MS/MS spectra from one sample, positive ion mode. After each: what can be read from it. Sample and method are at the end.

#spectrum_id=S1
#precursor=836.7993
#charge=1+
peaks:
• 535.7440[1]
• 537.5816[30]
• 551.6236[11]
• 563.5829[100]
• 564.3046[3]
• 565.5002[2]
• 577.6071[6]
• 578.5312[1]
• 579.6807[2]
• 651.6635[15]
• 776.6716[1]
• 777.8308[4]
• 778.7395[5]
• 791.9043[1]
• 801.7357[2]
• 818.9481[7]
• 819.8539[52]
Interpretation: The ion is C53H106NO5+. A better scan would help confirm this. Elutes at 71.9 min.

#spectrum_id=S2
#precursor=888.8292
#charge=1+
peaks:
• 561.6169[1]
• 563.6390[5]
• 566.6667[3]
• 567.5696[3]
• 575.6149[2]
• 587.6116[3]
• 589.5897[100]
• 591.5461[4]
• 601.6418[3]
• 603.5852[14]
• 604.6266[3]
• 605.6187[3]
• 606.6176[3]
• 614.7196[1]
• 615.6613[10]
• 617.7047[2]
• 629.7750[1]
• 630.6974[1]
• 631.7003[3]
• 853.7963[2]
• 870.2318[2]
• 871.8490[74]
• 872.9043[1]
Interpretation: Tentative composition C57H110NO5+. A better scan would help confirm this. Elutes at 71.9 min.
Annotated peaks: 589.5897 = C40H77O2+

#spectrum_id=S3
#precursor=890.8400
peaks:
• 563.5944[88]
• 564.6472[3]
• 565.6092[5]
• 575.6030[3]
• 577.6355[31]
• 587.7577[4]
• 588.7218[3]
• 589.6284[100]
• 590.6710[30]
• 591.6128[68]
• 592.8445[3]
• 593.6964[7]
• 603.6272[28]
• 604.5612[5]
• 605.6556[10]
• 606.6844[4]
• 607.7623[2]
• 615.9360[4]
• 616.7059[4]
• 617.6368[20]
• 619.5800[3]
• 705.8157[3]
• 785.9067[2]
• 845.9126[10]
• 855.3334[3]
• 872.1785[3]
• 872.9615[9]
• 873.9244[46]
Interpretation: Tentative composition C57H110NO5+. What was isolated is the M+2 isotope of that ion. Elutes at 71.9 min.

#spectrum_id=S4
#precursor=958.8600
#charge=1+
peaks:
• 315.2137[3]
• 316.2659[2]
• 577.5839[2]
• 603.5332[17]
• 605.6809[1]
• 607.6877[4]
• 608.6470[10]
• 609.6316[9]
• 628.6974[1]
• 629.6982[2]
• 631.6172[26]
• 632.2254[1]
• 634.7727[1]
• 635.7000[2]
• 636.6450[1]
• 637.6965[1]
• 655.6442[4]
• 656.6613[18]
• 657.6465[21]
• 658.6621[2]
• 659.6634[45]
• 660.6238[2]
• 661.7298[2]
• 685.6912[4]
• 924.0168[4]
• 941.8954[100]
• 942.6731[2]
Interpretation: Tentative composition C61H114NO6+. What was isolated is the M+2 isotope of that ion. Elutes at 72.0 min.

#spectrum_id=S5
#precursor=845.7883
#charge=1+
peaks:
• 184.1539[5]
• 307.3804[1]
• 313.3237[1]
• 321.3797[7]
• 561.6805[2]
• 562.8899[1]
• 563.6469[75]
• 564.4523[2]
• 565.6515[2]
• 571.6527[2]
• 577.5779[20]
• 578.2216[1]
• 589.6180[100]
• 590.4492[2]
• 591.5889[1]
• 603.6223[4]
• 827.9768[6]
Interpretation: Tentative composition C55H105O5+. This ion alone may not settle the call. Elutes at 72.0 min.

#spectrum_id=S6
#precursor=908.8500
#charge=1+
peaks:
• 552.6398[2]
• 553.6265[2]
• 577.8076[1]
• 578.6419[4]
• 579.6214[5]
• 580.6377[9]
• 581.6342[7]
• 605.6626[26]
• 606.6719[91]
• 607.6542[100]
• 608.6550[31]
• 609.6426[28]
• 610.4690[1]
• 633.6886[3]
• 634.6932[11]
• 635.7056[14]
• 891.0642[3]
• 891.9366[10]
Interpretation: Tentative composition C57H112NO6+. What was isolated is the M+2 isotope of that ion. Elutes at 72.0 min.

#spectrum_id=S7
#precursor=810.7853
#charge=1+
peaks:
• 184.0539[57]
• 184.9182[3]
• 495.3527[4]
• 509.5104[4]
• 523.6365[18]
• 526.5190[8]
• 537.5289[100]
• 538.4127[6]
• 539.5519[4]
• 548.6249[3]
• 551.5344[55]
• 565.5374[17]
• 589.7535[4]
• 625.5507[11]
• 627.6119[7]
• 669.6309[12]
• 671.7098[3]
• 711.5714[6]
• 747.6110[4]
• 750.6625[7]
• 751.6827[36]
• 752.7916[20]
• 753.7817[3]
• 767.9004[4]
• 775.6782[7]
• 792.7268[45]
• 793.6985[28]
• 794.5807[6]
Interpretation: Tentative composition C51H104NO5+. Elutes at 72.1 min.

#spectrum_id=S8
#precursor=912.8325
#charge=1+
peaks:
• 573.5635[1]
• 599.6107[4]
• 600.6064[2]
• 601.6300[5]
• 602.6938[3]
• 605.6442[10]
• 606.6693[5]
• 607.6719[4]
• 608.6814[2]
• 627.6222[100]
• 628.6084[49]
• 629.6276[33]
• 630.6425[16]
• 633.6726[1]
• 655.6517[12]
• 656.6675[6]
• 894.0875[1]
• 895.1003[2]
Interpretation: Tentative composition C57H111NNaO5+. This ion alone may not settle the call. Elutes at 72.1 min.

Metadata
Source: Mus musculus
Mass spectrometer: LTQ Orbitrap Velos
This injection: time: 7 days; method: lipidomics LC-MS/MS positive mode, LTQ Orbitrap Velos; material: lung
Study: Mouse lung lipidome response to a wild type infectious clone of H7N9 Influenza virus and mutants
Tags: omics, lipidomics, H7N9
